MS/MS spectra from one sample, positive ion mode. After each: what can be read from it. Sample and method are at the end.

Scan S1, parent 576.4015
strong (>30%): 435.3822 [C28H51O3+] 436.3854
medium (5-30%): 81.0698 [C6H9+] 95.0853 [C7H11+] 109.1011 [C8H13+] 129.0544 [C6H9O3+] 299.1605 [C12H28O6P+] 421.3657 576.4009 [precursor]
weak (<5%): 83.0853 91.0536 93.0695 [C7H9+] 97.1013 [C7H13+] 119.0855 [C9H11+] 121.1002 133.1011 [C10H13+] 135.1164 286.1803 343.3356 [C25H43+] 422.3699 437.3896
What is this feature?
Ion formula probably C30H59NO7P+. Likely class: Glycerophospholipids. Retention 15.3 min.

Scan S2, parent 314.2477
strong (>30%): 314.2468 [precursor]
medium (5-30%): 150.1273 [C10H16N+] 244.1688 [C16H22NO+ (C5H10 lost)]
weak (<5%): 122.0596 [C7H8NO+] 161.0820 229.1458 [C15H19NO+•] 245.1720
Identity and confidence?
Ion C21H32NO+, likely [M+H]+ of C21H31NO; structure open. Retention 15.3 min.
Candidates for C21H31NO [M+H]+, with the chance of each: CCCCCc1cc(N)c2c(c1)OC(C)(C)C1CCC(C)=CC21: 0.13; other: 0.87

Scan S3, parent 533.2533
strong (>30%): 515.2430 [C33H31N4O2+ (H2O lost)] 533.2537 [precursor]
medium (5-30%): 244.9707 365.1848 [C22H25N2O3+] 500.2195 [C32H28N4O2+•] 505.2583 [C32H33N4O2+ (CO lost)] 516.2461 531.4296
weak (<5%): 143.0254 171.1162 [C13H15+] 179.0018 180.9988 185.0708 206.9967 208.9941 242.9737 246.9676 288.9904 319.1799 [C21H23N2O+] 397.2113 471.2526 [C32H31N4+ (CH2O3 lost)] 486.2037 487.2482 [C32H31N4O+ (CH2O2 lost)] 501.2245 501.3110 504.3094 506.2628 517.2496 518.2326
What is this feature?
Ion C33H33N4O3+, likely [M+H]+ of C33H32N4O3; structure open. Likely class: Tetrapyrroles and derivatives. A better scan would help confirm this. Retention 15.3 min.

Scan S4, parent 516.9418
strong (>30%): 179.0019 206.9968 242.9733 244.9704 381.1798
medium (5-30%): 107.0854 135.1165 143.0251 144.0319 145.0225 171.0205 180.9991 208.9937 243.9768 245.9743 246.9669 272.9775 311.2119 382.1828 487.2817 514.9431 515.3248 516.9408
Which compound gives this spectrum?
Fragments with one fitting formula: 107.0854 C8H11+. No formula scored well. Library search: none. Retention 15.5 min.

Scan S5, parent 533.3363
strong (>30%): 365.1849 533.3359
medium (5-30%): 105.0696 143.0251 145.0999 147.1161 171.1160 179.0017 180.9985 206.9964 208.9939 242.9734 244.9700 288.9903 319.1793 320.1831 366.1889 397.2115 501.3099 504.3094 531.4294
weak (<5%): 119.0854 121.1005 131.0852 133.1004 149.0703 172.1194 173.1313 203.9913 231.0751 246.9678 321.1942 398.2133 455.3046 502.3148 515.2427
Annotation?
Neutral losses: CH4O to 501.3099. Fragments with one fitting formula: 131.0852 C10H11+, 119.0854 C9H11+, 105.0696 C8H9+. No formula scored well. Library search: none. Retention 15.3 min.

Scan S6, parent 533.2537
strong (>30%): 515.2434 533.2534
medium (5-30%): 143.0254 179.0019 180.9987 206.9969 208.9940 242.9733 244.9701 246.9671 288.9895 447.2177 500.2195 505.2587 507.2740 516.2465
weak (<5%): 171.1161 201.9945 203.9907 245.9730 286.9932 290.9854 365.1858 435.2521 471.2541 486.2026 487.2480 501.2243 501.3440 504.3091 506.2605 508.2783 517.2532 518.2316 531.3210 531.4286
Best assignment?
Neutral losses: H2O to 515.2434, CO to 505.2587. Fragments with one fitting formula: 171.1161 C13H15+. No formula scored well. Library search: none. Retention 15.4 min.

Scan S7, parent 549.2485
strong (>30%): 477.2640 [C31H33N4O+ (C2O3 lost)] 549.2485 [precursor]
medium (5-30%): 448.2245 478.2673 493.2223 [C30H29N4O3+ (C3H4O lost)] 503.2433 [C32H31N4O2+ (CH2O2 lost)] 504.2486 505.2582 [C32H33N4O2+ (CO2 lost)] 546.3314
weak (<5%): 309.1954 351.1937 352.1970 364.2021 [C22H26N3O2+] 395.1836 410.2070 [C23H28N3O4+] 411.2100 421.2373 449.2312 462.2397 465.2267 [C29H29N4O2+ (C4H4O2 lost)] 479.2720 490.2355 494.2266 506.2622 521.2536 [C32H33N4O3+ (CO lost)] 522.2573 531.2379 [C33H31N4O3+ (H2O lost)] 547.3390
What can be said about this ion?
Ion C33H33N4O4+, likely [M+H]+ of C33H32N4O4; structure open. Retention 15.4 min.
Candidates for C33H32N4O4 [M+H]+, with the chance of each: C=Cc1c(C)c2cc3nc4c5c6nc(cc7[nH]c(cc1[nH]2)c(C)c7CC)C(C)=C6C(=O)OC5(O)C(=O)CCC4C3C: 0.10; C=CC1=C(C)c2cc3[nH]c(c4c5[nH]c(cc6nc(cc1n2)C(C)=C6CC)c(C)c5C(=O)OC4=O)C(CCC=O)C3C (in silico): 0.09; other: 0.81

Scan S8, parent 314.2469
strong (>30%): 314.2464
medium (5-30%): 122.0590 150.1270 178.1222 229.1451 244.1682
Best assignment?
Ion C21H32NO+, likely [M+H]+ of C21H31NO; structure open. Retention 15.3 min.

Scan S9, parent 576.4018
strong (>30%): 435.3818 [C28H51O3+]
medium (5-30%): 81.0697 [C6H9+] 95.0855 [C7H11+] 109.1006 [C8H13+] 129.0538 [C6H9O3+] 299.1608 [C12H28O6P+] 421.3672 [C27H49O3+] 436.3852 576.4017 [precursor]
weak (<5%): 83.0854 [C6H11+] 97.0646 97.1012 [C7H13+] 119.0849 121.1006 133.1003 [C10H13+] 135.1161 286.1784 [C11H29NO5P+] 300.1953 437.3893
Annotation?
Ion formula probably C30H59NO7P+. Retention 15.3 min.

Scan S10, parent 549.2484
strong (>30%): 549.2484 [precursor]
medium (5-30%): 477.2638 [C31H33N4O+ (C2O3 lost)] 478.2673 493.2218 [C30H29N4O3+ (C3H4O lost)] 503.2430 [C32H31N4O2+ (CH2O2 lost)] 504.2477 505.2576 [C32H33N4O2+ (CO2 lost)] 546.3323 547.3389
weak (<5%): 273.1442 309.1958 334.1919 351.1931 364.2007 [C22H26N3O2+] 365.2050 395.1843 410.2061 [C23H28N3O4+] 411.2093 421.2390 [C28H29N4+] 448.2256 449.2288 462.2411 465.2278 [C29H29N4O2+ (C4H4O2 lost)] 475.2126 479.2697 490.2362 494.2243 506.2614 521.2536 [C32H33N4O3+ (CO lost)] 522.2575 531.2382 [C33H31N4O3+ (H2O lost)] 532.2440
What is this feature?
Ion formula probably C33H33N4O4+. Retention 15.4 min.

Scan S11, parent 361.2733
strong (>30%): 95.0854 [C7H11+] 329.2463 [C22H33O2+ (CH4O lost)]
medium (5-30%): 81.0698 [C6H9+] 83.0851 [C6H11+] 93.0697 [C7H9+] 97.1008 [C7H13+] 105.0695 [C8H9+] 107.0853 [C8H11+] 109.1006 [C8H13+] 119.0851 [C9H11+] 121.1007 123.1163 [C9H15+] 131.0851 [C10H11+] 133.1009 [C10H13+] 135.1170 137.1317 [C10H17+] 145.1004 [C11H13+] 149.1322 [C11H17+] 163.1479 [C12H19+] 177.1635 [C13H21+] 191.1063 [C12H15O2+] 231.1371 [C15H19O2+] 330.2496 361.2730 [precursor]
weak (<5%): 91.0545 [C7H7+] 217.1225 219.1364 233.2261 [C17H29+]
Which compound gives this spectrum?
Ion formula probably C23H37O3+. Retention 15.5 min.
Candidates for C23H36O3 [M+H]+, with the chance of each: CCC(C=CC(C)C1CCC2C3=CC(=O)OC3(OC)CCC21C)C(C)C: 0.28; other: 0.72

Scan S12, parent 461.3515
strong (>30%): 429.3256 [C30H41N2+ (CH4O lost)] 461.3515 [precursor]
medium (5-30%): 430.3288
weak (<5%): 107.0853 [C8H11+] 110.0601 121.1006 133.1011 135.1163 173.1319 [C13H17+] 189.1631 241.1709 242.1532 [C16H20NO+] 293.2007 [C20H25N2+] 294.2062 295.2154 307.2158 [C21H27N2+] 321.2323 [C22H29N2+] 431.3332
What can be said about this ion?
Ion formula probably C31H45N2O+. Retention 15.3 min.

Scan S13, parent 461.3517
strong (>30%): 461.3515 [precursor]
medium (5-30%): 429.3254 [C30H41N2+ (CH4O lost)] 430.3286
weak (<5%): 110.0598 133.1006 135.1160 173.1314 189.1634 216.1743 241.1711 242.1538 [C16H20NO+] 293.2001 [C20H25N2+] 294.2055 295.2152 307.2165 [C21H27N2+] 321.2316 [C22H29N2+] 431.3344
What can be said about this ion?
Ion formula probably C31H45N2O+. Retention 15.3 min.

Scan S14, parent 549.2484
strong (>30%): 477.2641 [C31H33N4O+ (C2O3 lost)] 549.2485 [precursor]
medium (5-30%): 273.1453 448.2235 478.2665 503.2426 [C32H31N4O2+ (CH2O2 lost)] 504.2480 505.2581 [C32H33N4O2+ (CO2 lost)] 506.2606 546.3312 547.3040 547.3492
weak (<5%): 215.1425 [C15H19O+] 410.2064 [C23H28N3O4+] 462.2407 476.2209 [C32H30NO3+ (CH3N3O lost)] 487.2833 493.2228 [C30H29N4O3+ (C3H4O lost)] 521.2524 [C32H33N4O3+ (CO lost)] 531.2384 [C33H31N4O3+ (H2O lost)]
Annotation?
Ion formula probably C33H33N4O4+. Retention 15.4 min.

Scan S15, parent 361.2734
strong (>30%): 329.2461 [C22H33O2+ (CH4O lost)]
medium (5-30%): 81.0694 [C6H9+] 93.0698 [C7H9+] 95.0854 [C7H11+] 105.0694 [C8H9+] 107.0854 [C8H11+] 109.1012 [C8H13+] 121.1009 123.1162 [C9H15+] 135.1165 149.1315 [C11H17+] 163.1472 [C12H19+] 177.1626 231.1362 330.2499 361.2729 [precursor]
weak (<5%): 83.0852 [C6H11+] 137.1315 [C10H17+] 145.1010 [C11H13+] 191.1059 [C12H15O2+]
Best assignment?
Ion formula probably C23H37O3+. Retention 15.5 min.
Candidates for C23H36O3 [M+H]+, with the chance of each: CCC(C=CC(C)C1CCC2C3=CC(=O)OC3(OC)CCC21C)C(C)C: 0.28; other: 0.72

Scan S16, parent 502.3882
strong (>30%): 105.0696 [C8H9+] 173.1318 [C13H17+] 272.1638 [C17H22NO2+]
medium (5-30%): 81.0698 [C6H9+] 93.0697 [C7H9+] 97.0283 [C5H5O2+] 107.0850 [C8H11+] 111.0437 [C6H7O2+] 119.0850 [C9H11+] 121.1008 125.0590 [C7H9O2+] 131.0849 [C10H11+] 133.1005 [C10H13+] 135.1161 138.0545 [C7H8NO2+] 145.1009 [C11H13+] 159.0795 [C11H11O+] 159.1165 [C12H15+] 161.0956 [C11H13O+] 171.1159 [C13H15+] 174.1353 177.0907 [C11H13O2+] 187.1474 [C14H19+] 191.1425 [C13H19O+] 205.1579 [C14H21O+] 215.1428 [C15H19O+] 233.1529 [C15H21O2+] 273.1671 274.1800 [C17H24NO2+] 300.1591 370.2011 502.3878 [precursor]
weak (<5%): 95.0855 [C7H11+] 97.0648 161.1316 [C12H17+] 236.2368
Identity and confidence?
Ion formula probably C31H52NO4+. Retention 15.3 min.

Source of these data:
Organism: Dysidea (sponge)
Study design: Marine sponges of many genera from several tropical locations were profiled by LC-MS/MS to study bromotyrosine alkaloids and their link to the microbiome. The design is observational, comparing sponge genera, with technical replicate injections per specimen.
Sample metadata: material: frozen sponge tissue; method: C18 reversed phase, positive ESI, Bruker ImpactII Qq-TOF; extract: dichloromethane-methanol (1:1); setting: Solomon Islands
Data set: Mass spec data for marine sponges of disparate phylogeny
